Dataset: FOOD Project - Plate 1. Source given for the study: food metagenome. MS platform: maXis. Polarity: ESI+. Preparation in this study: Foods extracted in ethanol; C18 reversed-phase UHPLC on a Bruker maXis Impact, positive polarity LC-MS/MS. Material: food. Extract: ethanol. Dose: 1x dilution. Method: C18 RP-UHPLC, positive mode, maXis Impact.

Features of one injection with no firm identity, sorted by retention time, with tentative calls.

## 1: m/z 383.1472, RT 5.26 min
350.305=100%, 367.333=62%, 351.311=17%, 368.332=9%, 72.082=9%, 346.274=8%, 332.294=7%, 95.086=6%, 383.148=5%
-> Tentative composition C20H24NaO6+. Some main peaks are unassigned, so the spectrum may be mixed.

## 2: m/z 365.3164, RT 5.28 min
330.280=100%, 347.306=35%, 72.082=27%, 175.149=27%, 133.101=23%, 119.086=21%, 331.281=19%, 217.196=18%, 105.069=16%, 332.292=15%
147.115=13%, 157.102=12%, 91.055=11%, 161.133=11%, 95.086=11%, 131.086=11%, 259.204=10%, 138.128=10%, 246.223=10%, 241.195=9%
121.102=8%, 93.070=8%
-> Tentatively the lipid FA 18:3;O amide of putrescine (C22H40N2O2, [M+H]+). Estimated probability 0.87.
Annotated peaks: 91.055 C7H7+; 93.070 C7H9+; 95.086 C7H11+; 119.086 C9H11+; 121.102 C9H13+; 131.086 C10H11+; 133.101 C10H13+; 138.128 C9H16N+; 157.102 C12H13+; 161.133 C12H17+; 175.149 C13H19+; 217.196 C16H25+; 246.223 C17H28N+; 330.280 C22H36NO+ loss of H2O + NH3; 347.306 C22H39N2O+ loss of H2O

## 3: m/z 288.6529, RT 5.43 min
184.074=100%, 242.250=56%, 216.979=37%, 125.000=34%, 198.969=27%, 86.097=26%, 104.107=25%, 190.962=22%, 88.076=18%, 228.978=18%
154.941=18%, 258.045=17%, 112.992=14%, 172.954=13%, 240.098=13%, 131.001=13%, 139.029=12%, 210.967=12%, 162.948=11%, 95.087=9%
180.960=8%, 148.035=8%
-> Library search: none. Formula: undetermined. By mass alone: 88.076 C4H10NO+, 86.097 C5H12N+.

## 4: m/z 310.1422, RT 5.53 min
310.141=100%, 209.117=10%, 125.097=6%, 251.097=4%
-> Ion C17H21NNaO3+, likely [M+Na]+ of C17H21NO3; structure open. Estimated probability 0.72.
Annotated peaks: 125.097 C8H13O+; 209.117 C12H17O3+; 310.141 C17H21NNaO3+ precursor

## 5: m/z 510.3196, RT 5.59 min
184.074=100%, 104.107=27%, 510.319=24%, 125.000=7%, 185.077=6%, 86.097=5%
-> Tentatively the lipid LPC 16:1;O (C24H48NO8P, [M+H]+). Estimated probability 0.95.
Annotated peaks: 86.097 C5H12N+; 104.107 C5H14NO+; 125.000 C2H6O4P+; 184.074 C5H15NO4P+; 510.319 C24H49NO8P+ precursor

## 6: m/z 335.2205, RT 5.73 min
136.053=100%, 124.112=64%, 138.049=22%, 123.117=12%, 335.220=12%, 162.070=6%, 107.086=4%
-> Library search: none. Formula: undetermined. By mass alone: 124.112 C8H14N+, 123.117 C9H15+.

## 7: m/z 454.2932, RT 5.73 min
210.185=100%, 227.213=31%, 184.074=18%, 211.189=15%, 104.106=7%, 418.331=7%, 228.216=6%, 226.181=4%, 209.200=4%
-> Tentatively the lipid LPC 13:0 (C21H44NO7P, [M+H]+). Estimated probability 0.65.
Annotated peaks: 184.074 C5H15NO4P+; 210.185 C13H24NO+; 226.181 C13H24NO2+

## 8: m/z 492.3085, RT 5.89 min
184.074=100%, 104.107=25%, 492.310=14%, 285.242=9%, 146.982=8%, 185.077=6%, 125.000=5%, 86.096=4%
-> Probably LPC 16:2, C24H46NO7P, as [M+H]+. Estimated probability 0.88.
Annotated peaks: 86.096 C5H12N+; 104.107 C5H14NO+; 125.000 C2H6O4P+; 184.074 C5H15NO4P+; 285.242 C17H33O3+; 492.310 C24H47NO7P+ precursor

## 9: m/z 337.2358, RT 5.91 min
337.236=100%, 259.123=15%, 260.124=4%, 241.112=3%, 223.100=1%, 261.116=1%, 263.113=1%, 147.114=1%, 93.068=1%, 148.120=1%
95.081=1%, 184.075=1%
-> Tentative composition C18H34NaO4+. This scan alone may not settle the call.

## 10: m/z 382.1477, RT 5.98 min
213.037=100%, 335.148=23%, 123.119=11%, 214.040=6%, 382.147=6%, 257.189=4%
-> Tentative composition C16H25NNaO8+. Estimated probability 0.64.
Annotated peaks: 213.037 C7H10NaO6+; 382.147 C16H25NNaO8+ precursor

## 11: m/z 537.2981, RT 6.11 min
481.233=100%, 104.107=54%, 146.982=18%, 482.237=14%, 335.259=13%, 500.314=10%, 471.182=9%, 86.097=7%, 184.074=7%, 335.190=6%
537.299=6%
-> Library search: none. Formula: undetermined. By mass alone: 104.107 C5H14NO+, 86.097 C5H12N+. Possible markers: 104.107 (choline).

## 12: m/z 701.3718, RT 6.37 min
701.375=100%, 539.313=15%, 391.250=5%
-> Tentative composition C33H58NaO14+. This scan alone may not settle the call.

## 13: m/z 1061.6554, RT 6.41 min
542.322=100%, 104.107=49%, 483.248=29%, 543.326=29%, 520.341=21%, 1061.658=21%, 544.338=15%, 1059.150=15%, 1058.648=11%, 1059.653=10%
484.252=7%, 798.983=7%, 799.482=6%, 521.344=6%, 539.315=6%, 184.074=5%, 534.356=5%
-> Tentative composition C52H100N2NaO14P2+. Some main peaks are unassigned, so the spectrum may be mixed.

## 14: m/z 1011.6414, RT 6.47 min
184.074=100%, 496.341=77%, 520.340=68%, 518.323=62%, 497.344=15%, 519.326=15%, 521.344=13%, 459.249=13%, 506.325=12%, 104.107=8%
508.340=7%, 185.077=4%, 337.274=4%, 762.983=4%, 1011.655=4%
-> Ion C50H97N2O14P2+, likely [2M+H]+ of C25H48NO7P; structure open. Another ion of the same compound would help confirm this. Estimated probability 0.83.
Annotated peaks: 104.107 C5H14NO+; 184.074 C5H15NO4P+; 337.274 C21H37O3+; 506.325 C25H49NO7P+; 508.340 C25H51NO7P+; 1011.655 C50H97N2O14P2+ precursor

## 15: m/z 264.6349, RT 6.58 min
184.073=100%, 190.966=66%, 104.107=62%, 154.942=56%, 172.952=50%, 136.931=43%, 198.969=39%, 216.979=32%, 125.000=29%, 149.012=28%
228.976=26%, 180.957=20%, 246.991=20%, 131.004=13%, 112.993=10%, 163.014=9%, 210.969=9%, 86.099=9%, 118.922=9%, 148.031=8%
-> Likely inorganic or metal-containing ion. This scan alone may not settle the call. Estimated probability 0.78.

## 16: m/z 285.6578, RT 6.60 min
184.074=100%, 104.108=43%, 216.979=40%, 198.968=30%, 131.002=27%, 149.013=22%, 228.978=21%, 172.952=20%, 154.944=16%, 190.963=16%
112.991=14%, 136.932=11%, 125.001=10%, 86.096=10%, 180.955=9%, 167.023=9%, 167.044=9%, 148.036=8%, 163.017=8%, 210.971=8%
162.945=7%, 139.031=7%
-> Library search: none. Formula: undetermined.

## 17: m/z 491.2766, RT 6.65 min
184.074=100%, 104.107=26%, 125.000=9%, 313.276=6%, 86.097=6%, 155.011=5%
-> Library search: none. Formula: undetermined. By mass alone: 104.107 C5H14NO+, 86.097 C5H12N+. Possible markers: 104.107 (choline).

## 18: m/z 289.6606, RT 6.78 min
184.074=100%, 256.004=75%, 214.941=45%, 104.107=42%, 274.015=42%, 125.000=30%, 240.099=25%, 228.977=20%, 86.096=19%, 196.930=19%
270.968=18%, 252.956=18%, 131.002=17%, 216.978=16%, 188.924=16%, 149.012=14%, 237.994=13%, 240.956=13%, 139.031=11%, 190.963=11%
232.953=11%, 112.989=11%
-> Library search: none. Formula: undetermined. By mass alone: 86.096 C5H12N+.

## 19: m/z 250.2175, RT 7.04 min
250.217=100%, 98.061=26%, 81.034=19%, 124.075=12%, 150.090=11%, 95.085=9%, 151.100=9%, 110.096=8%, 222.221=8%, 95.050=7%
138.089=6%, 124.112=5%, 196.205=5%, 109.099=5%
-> Tentative composition C16H28NO+. This scan alone may not settle the call.

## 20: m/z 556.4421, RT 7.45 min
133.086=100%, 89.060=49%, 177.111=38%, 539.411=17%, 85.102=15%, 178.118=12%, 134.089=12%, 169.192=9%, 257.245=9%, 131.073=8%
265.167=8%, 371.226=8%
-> Tentative composition C28H62NO9+. This spectrum alone may not be enough to confirm it. Estimated probability 0.77.
Ranked candidates for C28H58O9 [M+NH4]+: Octaethylene glycol monododecyl ether, CCCCCCCCCCCCOCCOCCOCCOCCOCCOCCOCCOCCO 52%; none of these 48%
Annotated peaks: 85.102 C6H13+; 89.060 C4H9O2+; 133.086 C6H13O3+

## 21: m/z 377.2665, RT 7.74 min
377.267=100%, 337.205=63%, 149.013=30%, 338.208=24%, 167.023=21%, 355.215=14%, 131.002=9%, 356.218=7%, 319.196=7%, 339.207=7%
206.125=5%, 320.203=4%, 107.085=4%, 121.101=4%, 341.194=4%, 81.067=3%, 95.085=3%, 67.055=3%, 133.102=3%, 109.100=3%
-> Composition C21H38NaO4+; not identified further. Another ion of the same compound would help confirm this. Some main peaks are unassigned, so the spectrum may be mixed.

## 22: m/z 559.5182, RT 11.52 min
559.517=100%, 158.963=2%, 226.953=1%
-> Composition C34H68N2NaO2+; not identified further. Another ion of the same compound would help confirm this.
